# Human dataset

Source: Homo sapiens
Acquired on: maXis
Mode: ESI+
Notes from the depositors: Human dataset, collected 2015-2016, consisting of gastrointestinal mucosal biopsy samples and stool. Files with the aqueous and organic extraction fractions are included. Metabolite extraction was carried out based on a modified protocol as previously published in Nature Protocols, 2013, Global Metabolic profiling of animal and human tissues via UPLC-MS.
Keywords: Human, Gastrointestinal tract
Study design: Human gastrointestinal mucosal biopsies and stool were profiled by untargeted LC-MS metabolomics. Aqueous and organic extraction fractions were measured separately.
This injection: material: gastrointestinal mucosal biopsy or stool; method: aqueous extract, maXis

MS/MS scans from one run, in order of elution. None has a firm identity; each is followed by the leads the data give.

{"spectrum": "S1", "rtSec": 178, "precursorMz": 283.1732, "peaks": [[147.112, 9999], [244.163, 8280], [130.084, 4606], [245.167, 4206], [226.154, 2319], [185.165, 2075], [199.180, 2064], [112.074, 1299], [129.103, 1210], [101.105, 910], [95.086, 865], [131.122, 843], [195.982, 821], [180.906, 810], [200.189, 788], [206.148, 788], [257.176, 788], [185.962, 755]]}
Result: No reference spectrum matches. No formula scored well. Small ions: 147.112 C6H15N2O2+, 129.103 C6H13N2O+, 95.086 C7H11+.

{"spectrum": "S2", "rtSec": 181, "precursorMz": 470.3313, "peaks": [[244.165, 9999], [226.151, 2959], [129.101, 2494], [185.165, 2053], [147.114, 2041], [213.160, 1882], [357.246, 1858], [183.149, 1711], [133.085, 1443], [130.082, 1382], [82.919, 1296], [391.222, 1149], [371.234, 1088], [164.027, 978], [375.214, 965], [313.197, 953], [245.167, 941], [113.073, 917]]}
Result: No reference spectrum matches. No formula scored well.

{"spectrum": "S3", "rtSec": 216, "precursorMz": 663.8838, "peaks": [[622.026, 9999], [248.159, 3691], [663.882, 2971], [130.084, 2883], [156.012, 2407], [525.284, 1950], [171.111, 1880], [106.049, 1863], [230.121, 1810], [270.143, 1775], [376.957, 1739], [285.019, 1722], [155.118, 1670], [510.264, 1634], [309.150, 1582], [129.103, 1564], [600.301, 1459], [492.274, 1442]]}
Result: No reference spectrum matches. No formula scored well. Small ions: 155.118 C8H15N2O+, 106.049 C3H8NO3+.

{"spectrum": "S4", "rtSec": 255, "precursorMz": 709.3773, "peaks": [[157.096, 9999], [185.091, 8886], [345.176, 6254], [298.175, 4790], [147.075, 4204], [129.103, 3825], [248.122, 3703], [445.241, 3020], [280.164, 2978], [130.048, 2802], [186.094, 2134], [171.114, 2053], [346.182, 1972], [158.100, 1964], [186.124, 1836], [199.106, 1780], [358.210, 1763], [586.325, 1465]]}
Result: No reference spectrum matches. No formula scored well. Small ions: 147.075 C5H11N2O3+, 129.103 C6H13N2O+.

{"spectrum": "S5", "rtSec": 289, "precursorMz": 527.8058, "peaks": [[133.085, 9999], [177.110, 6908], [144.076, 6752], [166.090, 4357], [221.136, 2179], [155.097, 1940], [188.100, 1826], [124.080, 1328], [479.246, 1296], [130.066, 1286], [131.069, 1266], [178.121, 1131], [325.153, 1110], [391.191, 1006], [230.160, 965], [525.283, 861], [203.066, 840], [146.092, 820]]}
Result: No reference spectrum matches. No formula scored well. Small ions: 144.076 C5H10N3O2+, 130.066 C9H8N+.

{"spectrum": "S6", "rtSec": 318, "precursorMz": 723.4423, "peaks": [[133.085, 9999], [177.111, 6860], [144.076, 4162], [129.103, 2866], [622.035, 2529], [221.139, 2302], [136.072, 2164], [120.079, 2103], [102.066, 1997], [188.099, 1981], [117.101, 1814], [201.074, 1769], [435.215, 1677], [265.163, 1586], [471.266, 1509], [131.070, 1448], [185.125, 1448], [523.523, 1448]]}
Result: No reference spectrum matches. No formula scored well. Small ions: 117.101 C5H13N2O+.

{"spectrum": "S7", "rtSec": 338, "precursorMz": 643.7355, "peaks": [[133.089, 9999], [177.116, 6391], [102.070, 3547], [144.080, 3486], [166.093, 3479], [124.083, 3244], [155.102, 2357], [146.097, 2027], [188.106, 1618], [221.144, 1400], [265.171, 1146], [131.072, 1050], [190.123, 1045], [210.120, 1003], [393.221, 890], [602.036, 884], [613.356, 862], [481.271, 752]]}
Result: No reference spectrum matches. No formula scored well. Small ions: 146.097 C10H12N+, 144.080 C10H10N+.

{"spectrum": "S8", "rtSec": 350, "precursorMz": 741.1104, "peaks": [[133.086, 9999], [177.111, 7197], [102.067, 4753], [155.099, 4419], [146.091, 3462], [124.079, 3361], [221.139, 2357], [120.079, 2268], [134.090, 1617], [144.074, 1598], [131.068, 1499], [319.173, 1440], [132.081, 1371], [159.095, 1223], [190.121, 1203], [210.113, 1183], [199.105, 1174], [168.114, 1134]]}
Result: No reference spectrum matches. No formula scored well. Small ions: 146.091 C5H12N3O2+, 132.081 C9H10N+.

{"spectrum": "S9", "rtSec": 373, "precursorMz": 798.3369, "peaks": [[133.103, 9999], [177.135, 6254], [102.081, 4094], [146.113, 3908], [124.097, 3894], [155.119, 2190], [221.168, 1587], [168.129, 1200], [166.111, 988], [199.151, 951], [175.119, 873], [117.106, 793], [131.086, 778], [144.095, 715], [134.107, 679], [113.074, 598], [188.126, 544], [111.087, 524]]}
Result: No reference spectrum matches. No formula scored well. Small ions: 155.119 C8H15N2O+, 131.086 C10H11+.

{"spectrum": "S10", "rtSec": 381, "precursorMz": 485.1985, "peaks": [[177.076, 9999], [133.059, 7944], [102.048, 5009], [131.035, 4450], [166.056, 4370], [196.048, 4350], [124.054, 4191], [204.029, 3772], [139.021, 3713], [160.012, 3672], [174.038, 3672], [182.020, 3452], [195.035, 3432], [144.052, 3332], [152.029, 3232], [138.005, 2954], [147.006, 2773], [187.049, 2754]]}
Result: Tentative composition C28H31ClN2NaO2+. This ion alone may not settle the call.

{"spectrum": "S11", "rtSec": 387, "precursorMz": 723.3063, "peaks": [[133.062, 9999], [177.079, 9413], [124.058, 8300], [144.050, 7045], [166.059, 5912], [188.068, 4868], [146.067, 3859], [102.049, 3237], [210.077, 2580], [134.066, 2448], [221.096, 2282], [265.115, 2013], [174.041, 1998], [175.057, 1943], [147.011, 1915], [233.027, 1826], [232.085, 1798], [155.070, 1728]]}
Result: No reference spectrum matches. No formula scored well.

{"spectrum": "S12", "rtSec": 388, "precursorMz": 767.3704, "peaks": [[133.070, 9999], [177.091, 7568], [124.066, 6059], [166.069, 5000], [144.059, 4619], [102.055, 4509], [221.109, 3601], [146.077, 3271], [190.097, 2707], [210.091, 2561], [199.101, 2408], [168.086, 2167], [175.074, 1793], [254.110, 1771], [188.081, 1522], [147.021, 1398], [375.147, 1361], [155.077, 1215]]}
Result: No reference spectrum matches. No formula scored well. Small ions: 102.055 C4H8NO2+.

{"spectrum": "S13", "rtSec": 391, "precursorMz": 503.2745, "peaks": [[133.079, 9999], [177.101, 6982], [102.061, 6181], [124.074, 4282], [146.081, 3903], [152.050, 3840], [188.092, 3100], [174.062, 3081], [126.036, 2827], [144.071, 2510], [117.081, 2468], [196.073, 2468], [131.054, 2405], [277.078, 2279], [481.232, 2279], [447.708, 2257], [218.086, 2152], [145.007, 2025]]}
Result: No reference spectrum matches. No formula scored well. Small ions: 146.081 C6H12NO3+.

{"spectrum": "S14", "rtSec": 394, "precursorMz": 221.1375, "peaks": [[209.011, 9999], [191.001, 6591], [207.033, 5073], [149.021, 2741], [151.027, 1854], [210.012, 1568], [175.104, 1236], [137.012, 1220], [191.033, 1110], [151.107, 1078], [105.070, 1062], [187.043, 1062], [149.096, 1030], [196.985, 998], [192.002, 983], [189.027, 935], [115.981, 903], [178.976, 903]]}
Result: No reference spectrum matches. No formula scored well. Small ions: 105.070 C8H9+.

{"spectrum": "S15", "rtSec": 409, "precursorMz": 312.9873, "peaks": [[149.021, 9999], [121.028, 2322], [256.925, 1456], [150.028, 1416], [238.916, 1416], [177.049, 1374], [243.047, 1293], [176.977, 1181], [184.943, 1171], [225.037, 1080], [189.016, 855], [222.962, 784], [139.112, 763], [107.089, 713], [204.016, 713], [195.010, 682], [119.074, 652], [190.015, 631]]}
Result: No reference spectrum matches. No formula scored well. Neutral losses: C4H8 to 256.925.

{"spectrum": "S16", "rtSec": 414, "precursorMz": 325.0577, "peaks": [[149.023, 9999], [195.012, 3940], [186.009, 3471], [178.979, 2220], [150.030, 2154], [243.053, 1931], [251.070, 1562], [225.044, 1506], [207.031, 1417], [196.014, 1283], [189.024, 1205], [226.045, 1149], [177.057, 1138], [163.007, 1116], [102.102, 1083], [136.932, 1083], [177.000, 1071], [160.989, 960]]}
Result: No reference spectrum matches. No formula scored well. Neutral losses: C6H10O5 to 163.007. Small ions: 102.102 C4H12N3+.

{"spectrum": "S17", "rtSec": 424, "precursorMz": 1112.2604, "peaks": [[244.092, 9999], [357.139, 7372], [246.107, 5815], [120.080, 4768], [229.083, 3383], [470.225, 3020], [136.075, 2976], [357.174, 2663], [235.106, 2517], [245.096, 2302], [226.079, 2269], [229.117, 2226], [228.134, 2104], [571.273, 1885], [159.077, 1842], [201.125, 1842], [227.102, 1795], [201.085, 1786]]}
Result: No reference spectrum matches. No formula scored well.

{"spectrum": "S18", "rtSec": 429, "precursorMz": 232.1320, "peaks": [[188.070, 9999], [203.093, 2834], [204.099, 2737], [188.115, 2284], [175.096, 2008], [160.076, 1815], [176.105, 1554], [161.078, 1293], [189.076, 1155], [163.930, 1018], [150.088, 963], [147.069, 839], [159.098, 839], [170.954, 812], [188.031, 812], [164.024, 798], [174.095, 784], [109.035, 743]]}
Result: C14H18NO2+; most likely C14H17NO2 as [M+H]+. No structure assigned. Estimated probability 0.79.
Fragment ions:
160.076 = C10H10NO+ (C4H8O lost)
188.070 = C11H10NO2+ (C3H8 lost)

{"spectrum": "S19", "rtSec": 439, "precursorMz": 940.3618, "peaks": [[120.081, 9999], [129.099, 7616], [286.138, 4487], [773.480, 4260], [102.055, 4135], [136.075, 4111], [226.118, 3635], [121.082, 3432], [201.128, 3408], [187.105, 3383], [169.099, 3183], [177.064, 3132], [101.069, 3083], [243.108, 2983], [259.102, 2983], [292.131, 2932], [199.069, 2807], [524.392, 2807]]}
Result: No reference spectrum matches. No formula scored well. Small ions: 120.081 C8H10N+, 102.055 C4H8NO2+.

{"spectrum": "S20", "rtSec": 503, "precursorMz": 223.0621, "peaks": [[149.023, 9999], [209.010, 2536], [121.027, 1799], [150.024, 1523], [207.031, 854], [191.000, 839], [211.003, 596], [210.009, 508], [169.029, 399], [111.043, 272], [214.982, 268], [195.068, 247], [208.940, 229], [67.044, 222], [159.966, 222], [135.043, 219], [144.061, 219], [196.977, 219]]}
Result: Reads as metal adduct ion. Estimated probability 0.57.

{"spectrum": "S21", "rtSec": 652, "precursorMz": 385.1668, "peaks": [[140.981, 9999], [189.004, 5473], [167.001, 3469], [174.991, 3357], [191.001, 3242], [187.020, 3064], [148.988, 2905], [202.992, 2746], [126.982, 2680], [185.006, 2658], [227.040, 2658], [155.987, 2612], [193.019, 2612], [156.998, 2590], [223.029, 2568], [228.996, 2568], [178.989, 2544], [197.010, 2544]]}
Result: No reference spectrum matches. No formula scored well.

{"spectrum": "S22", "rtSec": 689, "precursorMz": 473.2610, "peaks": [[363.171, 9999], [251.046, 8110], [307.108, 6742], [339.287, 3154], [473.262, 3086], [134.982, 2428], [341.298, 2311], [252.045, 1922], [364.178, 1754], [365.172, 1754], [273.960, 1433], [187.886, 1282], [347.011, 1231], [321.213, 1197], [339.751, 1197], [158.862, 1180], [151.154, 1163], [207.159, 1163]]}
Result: Tentative composition C22H43NaO7P+. A better scan would help confirm this. Much of the strong signal is not assigned to this ion.
